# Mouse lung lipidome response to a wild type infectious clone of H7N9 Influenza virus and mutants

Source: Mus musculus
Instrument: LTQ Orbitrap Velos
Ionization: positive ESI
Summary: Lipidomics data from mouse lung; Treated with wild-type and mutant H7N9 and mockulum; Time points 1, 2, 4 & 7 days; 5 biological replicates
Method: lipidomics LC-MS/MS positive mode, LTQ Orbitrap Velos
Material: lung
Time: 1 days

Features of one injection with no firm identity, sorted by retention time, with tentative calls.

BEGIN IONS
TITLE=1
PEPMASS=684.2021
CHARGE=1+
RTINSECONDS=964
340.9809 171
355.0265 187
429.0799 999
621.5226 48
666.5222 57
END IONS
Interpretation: Likely siloxane background ion. A better scan would help confirm this. Confidence 0.93.

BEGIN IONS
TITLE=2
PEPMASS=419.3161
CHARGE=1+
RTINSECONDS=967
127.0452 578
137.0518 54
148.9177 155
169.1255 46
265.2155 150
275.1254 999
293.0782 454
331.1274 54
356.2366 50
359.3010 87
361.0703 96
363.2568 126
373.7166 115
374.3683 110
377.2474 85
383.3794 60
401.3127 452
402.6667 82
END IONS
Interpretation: Tentative composition C26H43O4+. A better scan would help confirm this. Much of the strong signal is not assigned to this ion.

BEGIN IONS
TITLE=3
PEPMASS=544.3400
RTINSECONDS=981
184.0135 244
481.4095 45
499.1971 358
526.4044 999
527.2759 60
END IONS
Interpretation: The ion is C28H51NO7P+. A better scan would help confirm this. Much of the strong signal is not assigned to this ion.

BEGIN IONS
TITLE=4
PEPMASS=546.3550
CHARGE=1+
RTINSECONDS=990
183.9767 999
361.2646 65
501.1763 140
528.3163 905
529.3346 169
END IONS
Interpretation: The ion is C28H53NO7P+. A better scan would help confirm this.

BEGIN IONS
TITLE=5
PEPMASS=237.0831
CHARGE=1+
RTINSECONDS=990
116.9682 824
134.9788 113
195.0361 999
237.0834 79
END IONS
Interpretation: Likely calcium adduct ion: CaC8H21O3S+. Confidence 0.93.

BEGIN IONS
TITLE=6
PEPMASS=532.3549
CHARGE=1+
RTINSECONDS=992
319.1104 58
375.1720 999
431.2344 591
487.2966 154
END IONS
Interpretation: Neutral losses: C2H7N to 487.2966. Tentative formulas, best first: C31H51NO4P+ (score 0.37, explains 100%).

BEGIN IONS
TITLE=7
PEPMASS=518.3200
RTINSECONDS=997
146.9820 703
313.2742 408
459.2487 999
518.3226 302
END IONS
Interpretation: Likely formula C24H50NO7P ([M+Na]+, ion C24H50NNaO7P+). Confidence 1.00.
Annotated peaks: m/z 146.9820 C2H5NaO4P+ | m/z 313.2742 C19H37O3+ | m/z 459.2487 C21H41NaO7P+ loss of C3H9N | m/z 518.3226 C24H50NNaO7P+ precursor

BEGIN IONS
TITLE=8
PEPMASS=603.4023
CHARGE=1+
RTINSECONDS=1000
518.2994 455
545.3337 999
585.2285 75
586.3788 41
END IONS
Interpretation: Tentative formulas, best first: C34H55N2O7+ (score 0.16, explains 59%).
